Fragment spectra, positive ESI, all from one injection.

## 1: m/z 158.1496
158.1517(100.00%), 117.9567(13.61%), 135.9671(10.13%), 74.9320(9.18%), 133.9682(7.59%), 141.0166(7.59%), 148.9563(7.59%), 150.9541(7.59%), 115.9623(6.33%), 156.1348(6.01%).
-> Likely inorganic or metal-containing ion. This scan alone may not settle the call. Elutes at 400 s.

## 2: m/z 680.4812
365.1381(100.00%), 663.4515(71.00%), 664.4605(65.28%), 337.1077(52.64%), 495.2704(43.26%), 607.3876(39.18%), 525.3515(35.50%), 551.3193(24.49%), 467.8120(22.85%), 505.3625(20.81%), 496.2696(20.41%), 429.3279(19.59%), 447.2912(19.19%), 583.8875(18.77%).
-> Best ion formula, uncertain: C42H67NO4P+. This scan alone may not settle the call. Elutes at 380 s.

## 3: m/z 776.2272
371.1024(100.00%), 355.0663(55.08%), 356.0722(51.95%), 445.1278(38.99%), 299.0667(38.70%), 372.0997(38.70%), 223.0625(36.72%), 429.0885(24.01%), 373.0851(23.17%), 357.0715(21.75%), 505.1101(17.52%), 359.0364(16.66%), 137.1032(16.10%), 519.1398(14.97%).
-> Likely siloxane background ion. This scan alone may not settle the call. Elutes at 385 s.

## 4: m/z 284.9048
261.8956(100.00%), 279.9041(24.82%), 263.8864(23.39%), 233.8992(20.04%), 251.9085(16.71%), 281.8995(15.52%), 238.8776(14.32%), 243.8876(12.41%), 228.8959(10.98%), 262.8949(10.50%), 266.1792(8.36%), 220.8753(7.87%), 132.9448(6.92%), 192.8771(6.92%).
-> Likely inorganic or metal-containing ion. Elutes at 389 s.

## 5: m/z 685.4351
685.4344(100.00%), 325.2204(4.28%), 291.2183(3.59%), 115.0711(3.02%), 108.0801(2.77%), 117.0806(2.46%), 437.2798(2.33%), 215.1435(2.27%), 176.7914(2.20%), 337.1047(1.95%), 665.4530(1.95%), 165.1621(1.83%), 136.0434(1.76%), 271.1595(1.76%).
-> The ion is C42H63NaO4P+. This ion alone may not settle the call. Elutes at 379 s.

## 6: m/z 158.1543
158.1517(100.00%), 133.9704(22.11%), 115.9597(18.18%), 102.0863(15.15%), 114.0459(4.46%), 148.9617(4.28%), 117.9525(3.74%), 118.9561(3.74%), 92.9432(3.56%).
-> Likely inorganic or metal-containing ion. This scan alone may not settle the call. Elutes at 393 s.

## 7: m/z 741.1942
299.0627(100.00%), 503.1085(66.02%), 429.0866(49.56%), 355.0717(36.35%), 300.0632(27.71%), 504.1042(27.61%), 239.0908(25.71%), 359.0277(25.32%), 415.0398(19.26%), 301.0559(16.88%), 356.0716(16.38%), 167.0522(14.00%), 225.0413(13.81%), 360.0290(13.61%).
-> Likely siloxane background ion. Elutes at 384 s.

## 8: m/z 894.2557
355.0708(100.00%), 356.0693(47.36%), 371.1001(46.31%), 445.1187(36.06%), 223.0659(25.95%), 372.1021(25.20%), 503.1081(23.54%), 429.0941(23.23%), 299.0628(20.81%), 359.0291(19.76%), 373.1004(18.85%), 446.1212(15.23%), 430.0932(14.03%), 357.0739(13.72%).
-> Likely siloxane background ion. Elutes at 407 s.

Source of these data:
Source: Homo sapiens
MS platform: maXis
Material: feces
Clinical group: healthy
Dataset: DrugMetabolism
Keywords: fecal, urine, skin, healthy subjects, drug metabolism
